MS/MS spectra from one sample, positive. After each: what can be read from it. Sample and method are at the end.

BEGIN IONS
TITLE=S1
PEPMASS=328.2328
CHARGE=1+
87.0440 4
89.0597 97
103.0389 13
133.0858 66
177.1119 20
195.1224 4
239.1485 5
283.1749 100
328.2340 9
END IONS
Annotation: [M+NH4]+ of C14H30O7; best candidate, uncertain: CCOCCOCCOCCOCCOCCOCCO. Class: Organooxygen compounds. RT 1.9 min.
Fragment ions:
- m/z 87.0440 C4H7O2+
- m/z 89.0597 C4H9O2+
- m/z 103.0389 C4H7O3+
- m/z 133.0858 C6H13O3+
- m/z 177.1119 C8H17O4+
- m/z 195.1224 C8H19O5+
- m/z 239.1485 C10H23O6+
- m/z 283.1749 C12H27O7+
- m/z 328.2340 C14H34NO7+ precursor
Candidates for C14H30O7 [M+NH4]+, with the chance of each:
- CCOCCOCCOCCOCCOCCOCCO (63%)
- something else (37%)

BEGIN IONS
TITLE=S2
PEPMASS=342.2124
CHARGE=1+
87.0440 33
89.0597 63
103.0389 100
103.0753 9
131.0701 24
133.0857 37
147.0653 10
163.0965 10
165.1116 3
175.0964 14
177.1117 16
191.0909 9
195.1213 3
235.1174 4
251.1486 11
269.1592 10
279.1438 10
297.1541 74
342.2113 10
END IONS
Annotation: Tentatively CCOC(=O)COCCOCCOCCOCCOCCO or a related isomer (C14H28O8, [M+NH4]+). RT 1.9 min.
Fragment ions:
- m/z 87.0440 C4H7O2+
- m/z 89.0597 C4H9O2+
- m/z 103.0389 C4H7O3+
- m/z 103.0753 C5H11O2+
- m/z 131.0701 C6H11O3+
- m/z 133.0857 C6H13O3+
- m/z 147.0653 C6H11O4+
- m/z 163.0965 C7H15O4+
- m/z 175.0964 C8H15O4+
- m/z 177.1117 C8H17O4+
- m/z 251.1486 C11H23O6+
- m/z 269.1592 C11H25O7+
- m/z 279.1438 C12H23O7+
- m/z 297.1541 C12H25O8+
- m/z 342.2113 C14H32NO8+ precursor
Candidates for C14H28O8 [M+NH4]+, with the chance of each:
- CCOC(=O)COCCOCCOCCOCCOCCO (42%)
- something else (58%)

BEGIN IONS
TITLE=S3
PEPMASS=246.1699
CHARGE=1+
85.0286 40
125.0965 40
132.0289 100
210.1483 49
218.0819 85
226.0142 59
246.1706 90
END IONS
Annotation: Best ion formula, uncertain: C12H24NO4+. RT 2.0 min.
Fragment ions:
- m/z 85.0286 C4H5O2+
- m/z 125.0965 C8H13O+
- m/z 132.0289 C4H6NO4+
- m/z 210.1483 C12H20NO2+
- m/z 246.1706 C12H24NO4+ precursor

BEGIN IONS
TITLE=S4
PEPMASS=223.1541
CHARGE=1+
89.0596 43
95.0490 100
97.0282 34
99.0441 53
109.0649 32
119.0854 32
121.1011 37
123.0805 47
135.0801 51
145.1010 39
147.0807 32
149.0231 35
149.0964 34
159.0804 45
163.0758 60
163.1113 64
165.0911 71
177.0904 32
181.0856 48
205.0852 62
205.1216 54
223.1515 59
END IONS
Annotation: C10H23O5+; most likely C10H22O5 as [M+H]+. No structure assigned. RT 2.0 min.

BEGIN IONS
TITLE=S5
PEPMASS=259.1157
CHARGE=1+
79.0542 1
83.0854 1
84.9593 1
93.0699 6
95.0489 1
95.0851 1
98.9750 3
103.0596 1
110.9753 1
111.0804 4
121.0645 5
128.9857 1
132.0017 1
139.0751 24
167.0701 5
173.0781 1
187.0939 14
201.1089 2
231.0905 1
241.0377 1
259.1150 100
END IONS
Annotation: Fragments with one fitting formula: 121.0645 C8H9O+, 111.0804 C7H11O+, 95.0851 C7H11+, 93.0699 C7H9+, 83.0854 C6H11+. Ranked ion formulas (unconfirmed): C10H20NaO6+, score 0.08. RT 2.0 min.

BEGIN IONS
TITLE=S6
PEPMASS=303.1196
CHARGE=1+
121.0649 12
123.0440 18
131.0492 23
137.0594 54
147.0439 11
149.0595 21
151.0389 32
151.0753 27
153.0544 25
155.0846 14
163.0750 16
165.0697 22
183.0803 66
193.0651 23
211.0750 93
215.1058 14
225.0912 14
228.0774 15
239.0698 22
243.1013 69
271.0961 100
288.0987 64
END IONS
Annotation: Fragments with one fitting formula: 153.0544 C8H9O3+, 151.0753 C9H11O2+, 123.0440 C7H7O2+, 121.0649 C8H9O+. RT 2.1 min.

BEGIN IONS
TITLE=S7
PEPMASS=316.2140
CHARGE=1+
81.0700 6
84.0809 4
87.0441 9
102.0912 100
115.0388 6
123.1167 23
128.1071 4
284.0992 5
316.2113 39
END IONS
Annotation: Fragments with one fitting formula: 123.1167 C9H15+, 115.0388 C5H7O3+, 102.0912 C5H12NO+, 87.0441 C4H7O2+, 81.0700 C6H9+. RT 2.1 min.

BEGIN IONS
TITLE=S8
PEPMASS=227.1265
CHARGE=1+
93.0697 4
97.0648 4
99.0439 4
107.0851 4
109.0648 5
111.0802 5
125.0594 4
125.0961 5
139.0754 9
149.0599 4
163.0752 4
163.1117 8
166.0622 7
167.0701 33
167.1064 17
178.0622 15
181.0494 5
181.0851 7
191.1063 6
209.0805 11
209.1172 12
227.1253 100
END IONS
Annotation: Precursor loses 2 H2O to 191.1063, C2H6O to 181.0851, C2H4O2 to 167.1064. Fragments with one fitting formula: 163.1117 C11H15O+, 139.0754 C8H11O2+, 125.0961 C8H13O+, 125.0594 C7H9O2+, 111.0802 C7H11O+, 109.0648 C7H9O+, 107.0851 C8H11+, 99.0439 C5H7O2+, 97.0648 C6H9O+, 93.0697 C7H9+. RT 2.1 min.

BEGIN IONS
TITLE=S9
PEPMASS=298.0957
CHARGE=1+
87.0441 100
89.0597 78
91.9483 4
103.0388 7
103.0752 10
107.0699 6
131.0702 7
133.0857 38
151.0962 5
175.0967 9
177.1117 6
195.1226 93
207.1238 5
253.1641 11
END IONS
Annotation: Ranked ion formulas (unconfirmed): C10H20NO7S+, score 0.68. If C10H20NO7S+: peaks explained: 195.1226 C8H19O5+, 177.1117 C8H17O4+, 175.0967 C8H15O4+, 151.0962 C6H15O4+, 133.0857 C6H13O3+, 131.0702 C6H11O3+, 107.0699 C4H11O3+, 103.0752 C5H11O2+, 103.0388 C4H7O3+, 89.0597 C4H9O2+, 87.0441 C4H7O2+. RT 2.1 min.

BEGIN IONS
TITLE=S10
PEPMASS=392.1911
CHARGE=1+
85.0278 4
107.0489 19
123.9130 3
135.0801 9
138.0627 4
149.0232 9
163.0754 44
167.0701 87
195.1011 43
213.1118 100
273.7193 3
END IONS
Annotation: Tentatively Dihydrosyringin, COc1cc(CCCO)cc(OC)c1OC1OC(CO)C(O)C(O)C1O or a related isomer (C17H26O9, [M+NH4]+). Class: Organooxygen compounds. RT 2.1 min.
Fragment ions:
- m/z 107.0489 C7H7O+
- m/z 135.0801 C9H11O+
- m/z 149.0232 C8H5O3+
- m/z 163.0754 C10H11O2+
- m/z 167.0701 C9H11O3+
- m/z 195.1011 C11H15O3+
- m/z 213.1118 C11H17O4+
Candidates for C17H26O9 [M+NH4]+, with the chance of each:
- Dihydrosyringin, COc1cc(CCCO)cc(OC)c1OC1OC(CO)C(O)C(O)C1O (61%)
- something else (39%)

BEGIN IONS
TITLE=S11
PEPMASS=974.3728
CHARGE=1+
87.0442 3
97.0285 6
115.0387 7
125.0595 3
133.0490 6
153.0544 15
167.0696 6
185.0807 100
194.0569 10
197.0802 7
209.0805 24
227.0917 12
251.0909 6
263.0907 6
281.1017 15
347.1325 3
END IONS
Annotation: Best ion formula, uncertain: C40H64NO26+. RT 2.2 min.
Fragment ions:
- m/z 97.0285 C5H5O2+
- m/z 115.0387 C5H7O3+
- m/z 133.0490 C5H9O4+
- m/z 153.0544 C8H9O3+
- m/z 167.0696 C9H11O3+
- m/z 185.0807 C9H13O4+
- m/z 194.0569 C10H10O4+•
- m/z 197.0802 C10H13O4+
- m/z 209.0805 C11H13O4+
- m/z 227.0917 C11H15O5+
- m/z 251.0909 C13H15O5+
- m/z 263.0907 C14H15O5+
- m/z 281.1017 C14H17O6+

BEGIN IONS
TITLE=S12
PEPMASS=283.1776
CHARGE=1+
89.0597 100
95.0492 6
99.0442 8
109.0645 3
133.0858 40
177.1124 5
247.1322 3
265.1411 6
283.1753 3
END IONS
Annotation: Fragments with one fitting formula: 133.0858 C6H13O3+, 95.0492 C6H7O+, 89.0597 C4H9O2+. RT 2.2 min.

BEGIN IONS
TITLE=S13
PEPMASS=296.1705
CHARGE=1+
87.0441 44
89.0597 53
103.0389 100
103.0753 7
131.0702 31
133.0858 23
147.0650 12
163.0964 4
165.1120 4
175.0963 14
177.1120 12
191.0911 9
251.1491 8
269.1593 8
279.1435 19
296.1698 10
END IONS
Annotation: [M+NH4]+ of C12H22O7; best candidate, uncertain: 1,4,7,10,13,16-hexaoxacyclooctadecan-2-one, O=C1COCCOCCOCCOCCOCCO1. RT 2.3 min.
Fragment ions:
- m/z 87.0441 C4H7O2+
- m/z 89.0597 C4H9O2+
- m/z 103.0389 C4H7O3+
- m/z 103.0753 C5H11O2+
- m/z 131.0702 C6H11O3+
- m/z 133.0858 C6H13O3+
- m/z 147.0650 C6H11O4+
- m/z 163.0964 C7H15O4+
- m/z 175.0963 C8H15O4+
- m/z 177.1120 C8H17O4+
- m/z 191.0911 C8H15O5+
- m/z 251.1491 C11H23O6+
- m/z 269.1593 C11H25O7+
- m/z 279.1435 C12H23O7+
- m/z 296.1698 C12H26NO7+ precursor
Candidates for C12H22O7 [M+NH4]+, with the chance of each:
- 1,4,7,10,13,16-hexaoxacyclooctadecan-2-one, O=C1COCCOCCOCCOCCOCCO1 (66%)
- something else (34%)

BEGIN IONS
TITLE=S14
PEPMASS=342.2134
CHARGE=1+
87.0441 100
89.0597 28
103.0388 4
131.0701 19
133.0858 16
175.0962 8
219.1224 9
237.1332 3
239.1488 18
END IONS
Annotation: C14H32NO8+; most likely C14H28O8 as [M+NH4]+. No structure assigned. RT 2.3 min.
Fragment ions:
- m/z 87.0441 C4H7O2+
- m/z 89.0597 C4H9O2+
- m/z 103.0388 C4H7O3+
- m/z 131.0701 C6H11O3+
- m/z 133.0858 C6H13O3+
- m/z 175.0962 C8H15O4+
- m/z 239.1488 C10H23O6+
Candidates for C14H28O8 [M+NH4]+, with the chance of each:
- CCOC(=O)COCCOCCOCCOCCOCCO (12%)
- formylmethyl hexaethylene glycol, O=CCOCCOCCOCCOCCOCCOCCO (9%)
- something else (79%)

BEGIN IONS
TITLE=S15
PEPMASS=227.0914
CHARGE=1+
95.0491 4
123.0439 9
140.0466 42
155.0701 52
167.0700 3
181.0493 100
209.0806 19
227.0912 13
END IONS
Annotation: Tentatively COc1cc(C(=O)CCO)cc(OC)c1O or a related isomer (C11H14O5, [M+H]+). Class: Organooxygen compounds. RT 2.3 min.
Fragment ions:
- m/z 123.0439 C7H7O2+
- m/z 140.0466 C7H8O3+•
- m/z 155.0701 C8H11O3+
- m/z 181.0493 C9H9O4+
- m/z 209.0806 C11H13O4+
- m/z 227.0912 C11H15O5+ precursor
Candidates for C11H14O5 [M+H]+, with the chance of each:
- COc1cc(C(=O)CCO)cc(OC)c1O (40%)
- something else (60%)

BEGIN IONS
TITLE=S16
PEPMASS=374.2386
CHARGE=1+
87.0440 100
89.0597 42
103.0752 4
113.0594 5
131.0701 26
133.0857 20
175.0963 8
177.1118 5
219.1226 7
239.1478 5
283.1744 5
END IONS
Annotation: Best ion formula, uncertain: C15H36NO9+. RT 2.3 min.
Fragment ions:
- m/z 87.0440 C4H7O2+
- m/z 89.0597 C4H9O2+
- m/z 113.0594 C6H9O2+
- m/z 131.0701 C6H11O3+
- m/z 133.0857 C6H13O3+
- m/z 175.0963 C8H15O4+
- m/z 177.1118 C8H17O4+
- m/z 239.1478 C10H23O6+
- m/z 283.1744 C12H27O7+
Candidates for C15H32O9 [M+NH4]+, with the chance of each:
- COC(O)COCCOCCOCCOCCOCCOCCO (41%)
- something else (59%)

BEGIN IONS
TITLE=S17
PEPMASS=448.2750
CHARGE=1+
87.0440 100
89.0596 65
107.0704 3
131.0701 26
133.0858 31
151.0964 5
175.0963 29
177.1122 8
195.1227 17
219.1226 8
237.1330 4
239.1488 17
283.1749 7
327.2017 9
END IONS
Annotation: Best ion formula, uncertain: C18H42NO11+. Class: Organooxygen compounds. RT 2.4 min.
Fragment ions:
- m/z 87.0440 C4H7O2+
- m/z 89.0596 C4H9O2+
- m/z 131.0701 C6H11O3+
- m/z 133.0858 C6H13O3+
- m/z 151.0964 C6H15O4+
- m/z 175.0963 C8H15O4+
- m/z 177.1122 C8H17O4+
- m/z 195.1227 C8H19O5+
- m/z 219.1226 C10H19O5+
- m/z 237.1330 C10H21O6+
- m/z 239.1488 C10H23O6+
- m/z 283.1749 C12H27O7+
- m/z 327.2017 C14H31O8+

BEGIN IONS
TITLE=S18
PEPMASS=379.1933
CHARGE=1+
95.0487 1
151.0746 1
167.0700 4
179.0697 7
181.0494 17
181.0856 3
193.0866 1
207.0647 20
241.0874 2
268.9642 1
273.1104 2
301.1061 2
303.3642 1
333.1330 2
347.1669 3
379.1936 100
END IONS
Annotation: Best ion formula, uncertain: C15H32NaO9+. Another ion of the same compound would help confirm this. RT 2.4 min.
Fragment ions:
- m/z 95.0487 C6H7O+
- m/z 151.0746 C9H11O2+
- m/z 167.0700 C9H11O3+
- m/z 179.0697 C10H11O3+
- m/z 181.0494 C9H9O4+
- m/z 181.0856 C10H13O3+
- m/z 193.0866 C11H13O3+
- m/z 347.1669 C14H28NaO8+
- m/z 379.1936 C15H32NaO9+ precursor

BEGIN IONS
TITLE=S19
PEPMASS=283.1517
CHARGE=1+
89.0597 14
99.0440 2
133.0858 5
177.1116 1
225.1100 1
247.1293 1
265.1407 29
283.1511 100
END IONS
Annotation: C13H24NaO5+; most likely C13H24O5 as [M+Na]+. No structure assigned. RT 2.4 min.
Fragment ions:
- m/z 89.0597 C4H9O2+
- m/z 99.0440 C5H7O2+
- m/z 133.0858 C6H13O3+
- m/z 265.1407 C13H22NaO4+
- m/z 283.1511 C13H24NaO5+ precursor

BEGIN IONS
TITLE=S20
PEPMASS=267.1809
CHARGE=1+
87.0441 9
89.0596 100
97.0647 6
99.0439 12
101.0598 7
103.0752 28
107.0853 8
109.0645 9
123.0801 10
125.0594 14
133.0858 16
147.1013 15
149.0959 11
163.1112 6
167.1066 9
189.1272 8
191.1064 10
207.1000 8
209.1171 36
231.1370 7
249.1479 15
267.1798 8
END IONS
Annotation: C12H27O6+; most likely C12H26O6 as [M+H]+. No structure assigned. RT 2.4 min.
Fragment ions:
- m/z 87.0441 C4H7O2+
- m/z 89.0596 C4H9O2+
- m/z 97.0647 C6H9O+
- m/z 99.0439 C5H7O2+
- m/z 101.0598 C5H9O2+
- m/z 103.0752 C5H11O2+
- m/z 107.0853 C8H11+
- m/z 109.0645 C7H9O+
- m/z 123.0801 C8H11O+
- m/z 125.0594 C7H9O2+
- m/z 133.0858 C6H13O3+
- m/z 147.1013 C7H15O3+
- m/z 149.0959 C10H13O+
- m/z 163.1112 C11H15O+
- m/z 167.1066 C10H15O2+
- m/z 267.1798 C12H27O6+ precursor

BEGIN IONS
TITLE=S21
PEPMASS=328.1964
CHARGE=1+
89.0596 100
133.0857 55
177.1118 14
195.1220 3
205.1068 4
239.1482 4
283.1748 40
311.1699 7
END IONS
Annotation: [M+NH4]+ of C13H26O8, probably O=COCCOCCOCCOCCOCCOCCO. Class: Carboxylic acids and derivatives. RT 2.4 min.
Fragment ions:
- m/z 89.0596 C4H9O2+ (piece *CCOCCO)
- m/z 133.0857 C6H13O3+ (piece *CCOCCOCCO)
- m/z 177.1118 C8H17O4+ (piece *CCOCCOCCOCCO)
- m/z 283.1748 C12H27O7+
- m/z 311.1699 C13H27O8+
Candidates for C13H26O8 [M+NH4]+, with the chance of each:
- O=COCCOCCOCCOCCOCCOCCO (74%)
- something else (26%)

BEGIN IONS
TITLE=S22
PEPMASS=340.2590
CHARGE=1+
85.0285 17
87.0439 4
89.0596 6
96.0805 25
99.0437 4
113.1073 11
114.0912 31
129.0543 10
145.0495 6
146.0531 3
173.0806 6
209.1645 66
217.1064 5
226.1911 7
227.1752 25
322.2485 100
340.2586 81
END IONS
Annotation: [M+H]+ of C18H33N3O3, probably O=C1CCCCCNC(=O)CCCCCNC(=O)CCCCCN1. Class: Lactams. RT 2.4 min.
Fragment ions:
- m/z 85.0285 C4H5O2+
- m/z 96.0805 C6H10N+
- m/z 113.1073 C6H13N2+
- m/z 114.0912 C6H12NO+
- m/z 129.0543 C6H9O3+
- m/z 209.1645 C12H21N2O+
- m/z 226.1911 C12H24N3O+
- m/z 227.1752 C12H23N2O2+
- m/z 322.2485 C18H32N3O2+
- m/z 340.2586 C18H34N3O3+ precursor
Candidates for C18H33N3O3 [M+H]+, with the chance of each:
- O=C1CCCCCNC(=O)CCCCCNC(=O)CCCCCN1 (73%)
- something else (27%)

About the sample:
Organism listed for the study: Homo sapiens
Instrument: Q Exactive
Material: surface swab
Setting: house
Extract: ethanol
Project: Homechem LCMS data
Accession: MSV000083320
